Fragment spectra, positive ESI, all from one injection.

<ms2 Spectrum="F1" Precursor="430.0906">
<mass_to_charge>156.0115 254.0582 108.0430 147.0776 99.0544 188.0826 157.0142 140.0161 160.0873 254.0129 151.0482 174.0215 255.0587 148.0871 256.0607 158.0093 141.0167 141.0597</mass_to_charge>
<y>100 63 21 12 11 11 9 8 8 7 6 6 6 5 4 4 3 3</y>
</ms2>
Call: Tentatively Cc1cc(N(C2OC(C(=O)O)C(O)C(O)C2O)S(=O)(=O)c2ccc(N)cc2)no1 (C16H19N3O9S, [M+H]+). Eluted at 161 s.
Possible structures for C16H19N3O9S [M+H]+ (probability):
- Cc1cc(N(C2OC(C(=O)O)C(O)C(O)C2O)S(=O)(=O)c2ccc(N)cc2)no1 (0.70)
- Cc1cc(N(C(=O)C2OC(O)C(O)C(O)C2O)S(=O)(=O)c2ccc(N)cc2)no1 (0.04)
- something else (0.26)
Peaks:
- m/z 99.0544 C4H7N2O+
- m/z 108.0430 C6H6NO+
- m/z 140.0161 C6H6NOS+
- m/z 148.0871 C8H10N3+
- m/z 151.0482 C7H7N2O2+
- m/z 156.0115 C6H6NO2S+
- m/z 158.0093 C5H4NO5+
- m/z 160.0873 C9H10N3+
- m/z 174.0215 C6H8NO3S+
- m/z 254.0129 C10H8NO5S+
- m/z 254.0582 C10H12N3O3S+

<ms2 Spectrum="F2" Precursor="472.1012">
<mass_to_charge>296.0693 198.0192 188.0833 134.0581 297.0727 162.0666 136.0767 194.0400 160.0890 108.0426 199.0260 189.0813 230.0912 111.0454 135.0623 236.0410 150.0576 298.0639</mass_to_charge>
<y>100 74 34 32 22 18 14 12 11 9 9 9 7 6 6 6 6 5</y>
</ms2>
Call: Likely formula C18H21N3O10S ([M+H]+, ion C18H22N3O10S+). Eluted at 187 s.
Possible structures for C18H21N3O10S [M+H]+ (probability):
- CC(=O)Nc1ccc(S(=O)(=O)N(c2cc(C)on2)C2OC(C(=O)O)C(O)C(O)C2O)cc1 (in silico) (0.18)
- CC(=O)Nc1ccc(S(=O)(=O)Nc2cc(CC3OC(C(=O)O)C(O)C(O)C3O)on2)cc1 (in silico) (0.03)
- something else (0.79)
Peaks:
- m/z 108.0426 C6H6NO+
- m/z 134.0581 C8H8NO+
- m/z 136.0767 C8H10NO+
- m/z 150.0576 C5H12NO2S+
- m/z 160.0890 C6H14N3S+
- m/z 162.0666 C8H8N3O+
- m/z 188.0833 C7H14N3OS+
- m/z 194.0400 C4H8N3O6+
- m/z 199.0260 C5H11O6S+
- m/z 230.0912 C12H12N3O2+
- m/z 236.0410 C7H10NO8+
- m/z 296.0693 C12H14N3O4S+

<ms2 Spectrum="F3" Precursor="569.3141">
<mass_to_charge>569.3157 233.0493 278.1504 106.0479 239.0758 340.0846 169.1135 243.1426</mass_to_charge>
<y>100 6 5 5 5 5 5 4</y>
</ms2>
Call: Ion formula probably C24H50NaO13+. Another ion of the same compound would help confirm this. Eluted at 194 s.

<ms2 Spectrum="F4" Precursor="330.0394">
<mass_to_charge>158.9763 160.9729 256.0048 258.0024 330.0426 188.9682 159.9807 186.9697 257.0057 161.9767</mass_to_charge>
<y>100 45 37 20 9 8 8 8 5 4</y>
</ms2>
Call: Tentatively OCC1COC(Cn2cncn2)(c2ccc(Cl)cc2Cl)O1 (C13H13Cl2N3O3, [M+H]+). Likely class: Benzene and substituted derivatives. Eluted at 246 s.
Possible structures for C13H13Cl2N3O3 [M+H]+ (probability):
- OCC1COC(Cn2cncn2)(c2ccc(Cl)cc2Cl)O1 (0.70)
- CCOC(=O)C(O)(Cn1cncn1)c1ccc(Cl)cc1Cl (in silico) (0.03)
- something else (0.27)
Peaks:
- m/z 158.9763 C7H5Cl2+
- m/z 160.9729 C4H2ClN2O3+
- m/z 186.9697 C8H5Cl2O+
- m/z 330.0426 C13H14Cl2N3O3+ precursor

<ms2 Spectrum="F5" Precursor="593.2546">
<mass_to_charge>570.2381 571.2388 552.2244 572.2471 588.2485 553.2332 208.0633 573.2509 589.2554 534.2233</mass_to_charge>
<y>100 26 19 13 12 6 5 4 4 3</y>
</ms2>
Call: Ion formula probably C29H46KO8S+. Another ion of the same compound would help confirm this. Much of the strong signal is not assigned to this ion. Eluted at 251 s.

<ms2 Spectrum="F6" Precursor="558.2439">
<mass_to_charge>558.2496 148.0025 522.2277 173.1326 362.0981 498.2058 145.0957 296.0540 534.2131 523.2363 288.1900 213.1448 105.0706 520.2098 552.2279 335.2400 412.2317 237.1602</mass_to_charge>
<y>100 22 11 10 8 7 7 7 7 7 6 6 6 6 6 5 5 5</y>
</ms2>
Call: By mass alone: 173.1326 C13H17+, 145.0957 C6H13N2O2+, 105.0706 C8H9+. Eluted at 251 s.

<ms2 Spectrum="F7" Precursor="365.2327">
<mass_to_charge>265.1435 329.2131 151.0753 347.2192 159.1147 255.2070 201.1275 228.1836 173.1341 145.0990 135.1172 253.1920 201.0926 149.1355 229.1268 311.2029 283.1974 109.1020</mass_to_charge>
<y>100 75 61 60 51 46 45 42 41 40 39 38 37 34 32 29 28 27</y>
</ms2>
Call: Likely formula C21H32O5 ([M+H]+, ion C21H33O5+). Eluted at 267 s.

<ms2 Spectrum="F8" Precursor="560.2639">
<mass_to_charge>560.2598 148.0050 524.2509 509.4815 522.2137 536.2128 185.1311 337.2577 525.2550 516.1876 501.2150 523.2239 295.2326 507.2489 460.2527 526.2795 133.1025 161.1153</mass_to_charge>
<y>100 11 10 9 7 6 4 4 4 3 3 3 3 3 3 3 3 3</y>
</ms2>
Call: Precursor loses H2S to 526.2795. Eluted at 268 s.

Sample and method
Source given for the study: animalia
Instrument: maXis
Preparation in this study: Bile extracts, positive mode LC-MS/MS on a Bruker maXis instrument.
Method: positive mode LC-MS/MS, maXis
Material: bile
Dataset: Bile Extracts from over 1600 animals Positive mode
Tags: Bile Acids, Animals, Bile Salts
